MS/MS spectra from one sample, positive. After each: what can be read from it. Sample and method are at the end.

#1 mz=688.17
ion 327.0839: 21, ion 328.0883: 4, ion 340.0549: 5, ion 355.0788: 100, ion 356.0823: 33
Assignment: Ion formula probably C34H32NaO14+. The selected precursor is its M+1 isotope peak. Retention 4.3 min.

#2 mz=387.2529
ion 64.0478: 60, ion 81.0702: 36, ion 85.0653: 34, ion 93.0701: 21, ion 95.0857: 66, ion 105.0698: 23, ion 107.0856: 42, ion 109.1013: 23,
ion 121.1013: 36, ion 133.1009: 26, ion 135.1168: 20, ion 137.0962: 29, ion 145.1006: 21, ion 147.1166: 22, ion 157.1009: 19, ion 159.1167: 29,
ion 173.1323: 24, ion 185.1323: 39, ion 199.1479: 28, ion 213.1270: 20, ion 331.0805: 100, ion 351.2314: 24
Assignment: Fragments with one fitting formula: 173.1323 C13H17+, 159.1167 C12H15+, 157.1009 C12H13+, 147.1166 C11H15+, 137.0962 C9H13O+, 109.1013 C8H13+, 107.0856 C8H11+, 105.0698 C8H9+, 95.0857 C7H11+, 93.0701 C7H9+, 85.0653 C5H9O+, 81.0702 C6H9+. No formula scored well. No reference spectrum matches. Retention 4.8 min.

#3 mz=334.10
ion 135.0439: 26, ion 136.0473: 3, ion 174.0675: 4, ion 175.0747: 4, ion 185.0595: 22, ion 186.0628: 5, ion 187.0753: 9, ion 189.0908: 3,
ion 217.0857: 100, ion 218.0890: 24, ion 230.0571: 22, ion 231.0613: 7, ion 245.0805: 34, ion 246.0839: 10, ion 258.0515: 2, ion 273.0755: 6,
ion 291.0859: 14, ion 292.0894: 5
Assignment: Likely formula C17H16O7 ([M+H]+, ion C17H17O7+). The selected precursor is its M+1 isotope peak. Retention 4.4 min.

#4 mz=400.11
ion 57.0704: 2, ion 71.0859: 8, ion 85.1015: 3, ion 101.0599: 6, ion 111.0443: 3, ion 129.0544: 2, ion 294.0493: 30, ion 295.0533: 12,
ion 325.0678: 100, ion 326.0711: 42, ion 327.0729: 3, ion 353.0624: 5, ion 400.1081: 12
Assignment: Likely formula C19H20O8 ([M+Na]+, ion C19H20NaO8+). The selected precursor is its M+1 isotope peak. Retention 4.2 min.

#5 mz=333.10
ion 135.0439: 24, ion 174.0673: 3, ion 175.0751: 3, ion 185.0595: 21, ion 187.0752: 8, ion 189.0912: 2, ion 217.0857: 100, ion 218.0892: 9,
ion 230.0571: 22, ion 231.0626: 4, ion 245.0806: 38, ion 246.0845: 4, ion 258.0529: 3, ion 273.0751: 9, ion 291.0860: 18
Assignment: No formula scored well. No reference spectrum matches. Retention 4.2 min.

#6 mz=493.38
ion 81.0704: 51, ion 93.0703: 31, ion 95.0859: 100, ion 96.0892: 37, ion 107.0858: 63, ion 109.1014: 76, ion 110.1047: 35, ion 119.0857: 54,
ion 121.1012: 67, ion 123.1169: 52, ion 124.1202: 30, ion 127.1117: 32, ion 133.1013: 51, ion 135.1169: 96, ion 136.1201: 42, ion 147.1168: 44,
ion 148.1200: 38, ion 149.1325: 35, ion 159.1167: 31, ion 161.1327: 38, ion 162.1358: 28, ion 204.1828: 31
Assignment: Ion formula probably C30H51O5+. The selected precursor is its M+2 isotope peak. Retention 4.8 min.

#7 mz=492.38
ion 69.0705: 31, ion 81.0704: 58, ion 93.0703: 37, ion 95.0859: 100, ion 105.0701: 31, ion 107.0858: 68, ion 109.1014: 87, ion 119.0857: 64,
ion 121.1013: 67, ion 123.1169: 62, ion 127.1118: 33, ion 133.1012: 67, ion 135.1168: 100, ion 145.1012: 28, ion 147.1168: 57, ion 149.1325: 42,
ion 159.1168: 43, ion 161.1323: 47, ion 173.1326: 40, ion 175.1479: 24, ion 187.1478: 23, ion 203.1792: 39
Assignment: Fragments with one fitting formula: 173.1326 C13H17+, 161.1323 C12H17+, 159.1168 C12H15+, 149.1325 C11H17+, 147.1168 C11H15+, 145.1012 C11H13+, 127.1118 C8H15O+, 123.1169 C9H15+, 119.0857 C9H11+, 109.1014 C8H13+, 107.0858 C8H11+, 105.0701 C8H9+, 95.0859 C7H11+, 93.0703 C7H9+, 81.0704 C6H9+, 69.0705 C5H9+. No formula scored well. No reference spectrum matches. Retention 4.7 min.

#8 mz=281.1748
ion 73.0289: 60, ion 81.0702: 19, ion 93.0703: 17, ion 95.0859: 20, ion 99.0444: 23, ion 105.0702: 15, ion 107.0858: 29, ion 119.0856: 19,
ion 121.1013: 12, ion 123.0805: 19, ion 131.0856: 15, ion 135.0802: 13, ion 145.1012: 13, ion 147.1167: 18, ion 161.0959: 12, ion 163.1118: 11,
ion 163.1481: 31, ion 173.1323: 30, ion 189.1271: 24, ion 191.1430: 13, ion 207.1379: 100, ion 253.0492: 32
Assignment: Fragments with one fitting formula: 173.1323 C13H17+, 163.1481 C12H19+, 163.1118 C11H15O+, 147.1167 C11H15+, 145.1012 C11H13+, 135.0802 C9H11O+, 131.0856 C10H11+, 123.0805 C8H11O+, 119.0856 C9H11+, 107.0858 C8H11+, 105.0702 C8H9+, 99.0444 C5H7O2+, 95.0859 C7H11+, 93.0703 C7H9+, 81.0702 C6H9+, 73.0289 C3H5O2+. No formula scored well. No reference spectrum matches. Retention 4.6 min.

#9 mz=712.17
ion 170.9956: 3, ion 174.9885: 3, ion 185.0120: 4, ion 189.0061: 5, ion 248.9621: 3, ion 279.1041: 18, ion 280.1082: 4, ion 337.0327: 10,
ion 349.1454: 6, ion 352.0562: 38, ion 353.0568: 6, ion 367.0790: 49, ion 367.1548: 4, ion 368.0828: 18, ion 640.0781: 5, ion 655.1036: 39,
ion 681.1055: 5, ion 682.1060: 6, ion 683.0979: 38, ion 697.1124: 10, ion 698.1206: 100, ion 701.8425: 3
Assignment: Ion formula probably C36H32NaO14+. The selected precursor is its M+1 isotope peak. Retention 4.5 min.

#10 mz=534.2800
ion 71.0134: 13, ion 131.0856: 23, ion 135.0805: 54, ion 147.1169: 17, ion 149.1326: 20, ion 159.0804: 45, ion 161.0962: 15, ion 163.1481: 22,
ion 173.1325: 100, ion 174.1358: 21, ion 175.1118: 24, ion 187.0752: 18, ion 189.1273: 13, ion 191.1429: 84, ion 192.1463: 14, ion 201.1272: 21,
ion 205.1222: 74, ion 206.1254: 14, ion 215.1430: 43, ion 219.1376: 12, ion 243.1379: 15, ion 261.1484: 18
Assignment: Fragments with one fitting formula: 173.1325 C13H17+, 163.1481 C12H19+, 149.1326 C11H17+, 147.1169 C11H15+, 135.0805 C9H11O+, 131.0856 C10H11+, 71.0134 C3H3O2+. No formula scored well. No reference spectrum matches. Retention 4.5 min.

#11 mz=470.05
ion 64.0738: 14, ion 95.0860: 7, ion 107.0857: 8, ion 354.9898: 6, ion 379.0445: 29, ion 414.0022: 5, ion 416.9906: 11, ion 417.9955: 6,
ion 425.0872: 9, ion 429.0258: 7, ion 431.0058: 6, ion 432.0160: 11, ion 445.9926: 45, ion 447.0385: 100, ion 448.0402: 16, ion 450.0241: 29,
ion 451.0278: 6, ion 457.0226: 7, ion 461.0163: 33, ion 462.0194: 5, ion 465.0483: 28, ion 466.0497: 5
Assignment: Fragments with one fitting formula: 107.0857 C8H11+, 95.0860 C7H11+. No formula scored well. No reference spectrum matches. Retention 4.1 min.

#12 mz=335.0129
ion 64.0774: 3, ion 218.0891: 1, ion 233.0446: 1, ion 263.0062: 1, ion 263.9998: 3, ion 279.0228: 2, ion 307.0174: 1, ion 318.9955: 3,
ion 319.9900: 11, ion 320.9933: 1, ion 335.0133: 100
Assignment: No formula scored well. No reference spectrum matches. Retention 3.9 min.

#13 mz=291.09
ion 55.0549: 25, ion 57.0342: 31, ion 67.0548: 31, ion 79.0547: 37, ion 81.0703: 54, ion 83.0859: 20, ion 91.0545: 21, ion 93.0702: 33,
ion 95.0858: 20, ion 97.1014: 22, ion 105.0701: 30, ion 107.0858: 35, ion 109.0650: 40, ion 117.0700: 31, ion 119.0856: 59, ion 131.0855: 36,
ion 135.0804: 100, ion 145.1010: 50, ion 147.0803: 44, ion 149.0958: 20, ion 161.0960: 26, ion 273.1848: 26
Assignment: Fragments with one fitting formula: 145.1010 C11H13+, 135.0804 C9H11O+, 131.0855 C10H11+, 119.0856 C9H11+, 117.0700 C9H9+, 109.0650 C7H9O+, 107.0858 C8H11+, 105.0701 C8H9+, 97.1014 C7H13+, 95.0858 C7H11+, 93.0702 C7H9+, 91.0545 C7H7+, 83.0859 C6H11+, 81.0703 C6H9+, 79.0547 C6H7+, 67.0548 C5H7+, 57.0342 C3H5O+, 55.0549 C4H7+. No formula scored well. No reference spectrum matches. Retention 4.0 min.

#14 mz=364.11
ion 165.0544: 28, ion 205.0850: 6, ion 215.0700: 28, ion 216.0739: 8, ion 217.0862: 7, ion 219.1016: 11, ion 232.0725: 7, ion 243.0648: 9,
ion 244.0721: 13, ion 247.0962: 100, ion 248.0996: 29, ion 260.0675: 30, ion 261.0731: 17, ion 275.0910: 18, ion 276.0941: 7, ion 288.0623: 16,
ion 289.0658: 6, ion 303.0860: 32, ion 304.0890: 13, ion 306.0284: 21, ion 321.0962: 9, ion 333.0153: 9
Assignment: Likely formula C18H18O8 ([M+H]+, ion C18H19O8+). The selected precursor is its M+1 isotope peak. Retention 3.9 min.

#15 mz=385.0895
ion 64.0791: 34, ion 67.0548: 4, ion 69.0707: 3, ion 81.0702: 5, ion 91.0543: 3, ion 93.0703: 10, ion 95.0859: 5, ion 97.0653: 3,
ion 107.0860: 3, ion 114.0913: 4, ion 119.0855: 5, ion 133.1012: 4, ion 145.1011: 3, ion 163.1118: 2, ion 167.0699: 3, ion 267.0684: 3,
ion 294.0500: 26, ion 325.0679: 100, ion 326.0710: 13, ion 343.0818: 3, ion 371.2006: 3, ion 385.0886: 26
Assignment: Fragments with one fitting formula: 95.0859 C7H11+, 93.0703 C7H9+, 81.0702 C6H9+. No formula scored well. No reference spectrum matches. Retention 4.0 min.

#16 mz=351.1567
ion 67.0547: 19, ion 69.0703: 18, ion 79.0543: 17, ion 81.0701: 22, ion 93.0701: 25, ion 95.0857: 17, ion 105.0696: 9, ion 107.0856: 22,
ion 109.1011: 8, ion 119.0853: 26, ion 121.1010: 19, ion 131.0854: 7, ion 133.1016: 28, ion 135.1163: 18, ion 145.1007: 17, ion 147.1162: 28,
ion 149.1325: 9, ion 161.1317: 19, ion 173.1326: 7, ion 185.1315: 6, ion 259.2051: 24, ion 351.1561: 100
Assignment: Fragments with one fitting formula: 173.1326 C13H17+, 149.1325 C11H17+, 145.1007 C11H13+, 131.0854 C10H11+, 119.0853 C9H11+, 109.1011 C8H13+, 107.0856 C8H11+, 105.0696 C8H9+, 95.0857 C7H11+, 93.0701 C7H9+, 81.0701 C6H9+, 79.0543 C6H7+, 69.0703 C5H9+, 67.0547 C5H7+. No formula scored well. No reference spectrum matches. Retention 4.5 min.

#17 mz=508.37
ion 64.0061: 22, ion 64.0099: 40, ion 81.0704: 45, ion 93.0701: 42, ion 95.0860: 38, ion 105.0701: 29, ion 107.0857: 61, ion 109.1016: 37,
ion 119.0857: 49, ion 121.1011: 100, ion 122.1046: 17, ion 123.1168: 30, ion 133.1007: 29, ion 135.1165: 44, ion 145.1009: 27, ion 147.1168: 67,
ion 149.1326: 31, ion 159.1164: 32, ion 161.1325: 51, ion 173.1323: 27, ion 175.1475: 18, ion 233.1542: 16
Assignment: Fragments with one fitting formula: 173.1323 C13H17+, 161.1325 C12H17+, 159.1164 C12H15+, 149.1326 C11H17+, 147.1168 C11H15+, 145.1009 C11H13+, 123.1168 C9H15+, 119.0857 C9H11+, 109.1016 C8H13+, 107.0857 C8H11+, 105.0701 C8H9+, 95.0860 C7H11+, 93.0701 C7H9+, 81.0704 C6H9+. No formula scored well. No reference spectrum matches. Retention 4.1 min.

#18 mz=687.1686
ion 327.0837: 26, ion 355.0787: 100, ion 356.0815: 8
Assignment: No formula scored well. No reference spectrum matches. Retention 4.3 min.

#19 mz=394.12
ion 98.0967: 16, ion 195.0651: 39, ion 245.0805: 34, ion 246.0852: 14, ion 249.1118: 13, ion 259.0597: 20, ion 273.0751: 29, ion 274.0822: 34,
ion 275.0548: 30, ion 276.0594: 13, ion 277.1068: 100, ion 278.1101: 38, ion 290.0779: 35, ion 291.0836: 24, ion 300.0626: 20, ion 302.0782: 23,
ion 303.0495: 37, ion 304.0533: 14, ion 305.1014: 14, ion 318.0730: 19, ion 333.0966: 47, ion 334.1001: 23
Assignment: Likely metal adduct ion. Retention 4.1 min.

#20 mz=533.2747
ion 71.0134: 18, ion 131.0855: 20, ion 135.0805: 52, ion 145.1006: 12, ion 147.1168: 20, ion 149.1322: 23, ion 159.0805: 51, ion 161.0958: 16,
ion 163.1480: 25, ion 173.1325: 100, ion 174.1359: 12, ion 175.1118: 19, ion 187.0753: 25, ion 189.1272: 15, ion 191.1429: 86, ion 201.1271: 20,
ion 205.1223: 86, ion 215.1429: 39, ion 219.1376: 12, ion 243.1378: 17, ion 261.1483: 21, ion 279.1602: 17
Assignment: Fragments with one fitting formula: 173.1325 C13H17+, 163.1480 C12H19+, 149.1322 C11H17+, 147.1168 C11H15+, 135.0805 C9H11O+, 131.0855 C10H11+, 71.0134 C3H3O2+. No formula scored well. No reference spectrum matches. Retention 4.5 min.

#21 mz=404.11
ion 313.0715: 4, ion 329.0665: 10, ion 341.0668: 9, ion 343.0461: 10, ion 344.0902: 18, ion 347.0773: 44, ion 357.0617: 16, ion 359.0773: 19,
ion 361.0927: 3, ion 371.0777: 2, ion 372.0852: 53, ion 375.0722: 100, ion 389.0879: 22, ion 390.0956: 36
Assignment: No formula scored well. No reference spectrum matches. Retention 4.3 min.

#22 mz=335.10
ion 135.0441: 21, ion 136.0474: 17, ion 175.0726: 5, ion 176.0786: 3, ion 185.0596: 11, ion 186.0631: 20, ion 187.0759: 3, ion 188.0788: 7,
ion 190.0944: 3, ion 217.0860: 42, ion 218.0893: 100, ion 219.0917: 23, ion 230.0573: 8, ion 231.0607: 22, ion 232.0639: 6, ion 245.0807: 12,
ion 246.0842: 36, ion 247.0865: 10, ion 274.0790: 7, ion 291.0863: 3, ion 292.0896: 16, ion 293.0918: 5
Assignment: No formula scored well. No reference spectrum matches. Retention 4.3 min.

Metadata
Source: Euphorbiaceae
Mass spectrometer: Q-Exactive Plus
Preparation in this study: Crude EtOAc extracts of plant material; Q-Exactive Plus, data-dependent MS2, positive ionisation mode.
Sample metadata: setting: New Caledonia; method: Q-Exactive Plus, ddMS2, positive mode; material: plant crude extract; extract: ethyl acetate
Data set: New Caledonian Euphorbiaceae part1
Accession: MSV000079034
